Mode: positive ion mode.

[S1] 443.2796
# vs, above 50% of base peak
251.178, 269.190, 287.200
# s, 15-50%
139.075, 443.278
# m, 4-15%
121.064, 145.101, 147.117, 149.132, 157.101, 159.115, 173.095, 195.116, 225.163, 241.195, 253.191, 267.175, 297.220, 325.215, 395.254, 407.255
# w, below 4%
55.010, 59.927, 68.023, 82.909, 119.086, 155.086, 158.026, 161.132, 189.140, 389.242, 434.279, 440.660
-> C27H39O5+; most likely C27H38O5 as [M+H]+. No structure assigned. Confidence 0.85. tR 316 s.
Fragment ions: 121.064 C8H9O+; 139.075 C8H11O2+; 145.101 C11H13+; 147.117 C11H15+; 149.132 C11H17+; 157.101 C12H13+; 173.095 C12H13O+; 195.116 C15H15+; 241.195 C18H25+; 251.178 C19H23+; 267.175 C19H23O+; 269.190 C19H25O+; 287.200 C19H27O2+; 297.220 C21H29O+; 325.215 C22H29O2+; 443.278 C27H39O5+ precursor
Structure candidates for C27H38O5 [M+H]+, most likely first: C=C1COC2(OC3CC4C5CC=C6CC(O)CC(O)C6(C)C5CCC4(C)C3C2C)C(=O)C1 (in silico): 0.11; not listed: 0.89

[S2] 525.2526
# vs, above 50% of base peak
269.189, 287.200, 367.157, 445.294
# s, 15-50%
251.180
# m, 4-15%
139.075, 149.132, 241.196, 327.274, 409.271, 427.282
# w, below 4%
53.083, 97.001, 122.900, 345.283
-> Best ion formula, uncertain: C26H38NO10+. What was isolated is the M+1 isotope of that ion. Confidence 0.61. tR 319 s.

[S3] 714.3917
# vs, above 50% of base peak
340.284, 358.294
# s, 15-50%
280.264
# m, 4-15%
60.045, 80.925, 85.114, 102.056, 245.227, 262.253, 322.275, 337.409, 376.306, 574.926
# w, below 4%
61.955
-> Candidate ion formulas, none certain: C32H60NO16+ (score 0.54, explains 77%). Assuming C32H60NO16+: main product ions: 376.306 C20H42NO5+, 358.294 C20H40NO4+, 340.284 C20H38NO3+, 322.275 C20H36NO2+, 280.264 C18H34NO+, 262.253 C18H32N+, 245.227 C18H29+. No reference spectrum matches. tR 319 s.

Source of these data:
Source: Albuca bracteata
Instrument: Orbitrap Fusion
Run details: material: flower; setting: botanical garden, adult live plants
Project: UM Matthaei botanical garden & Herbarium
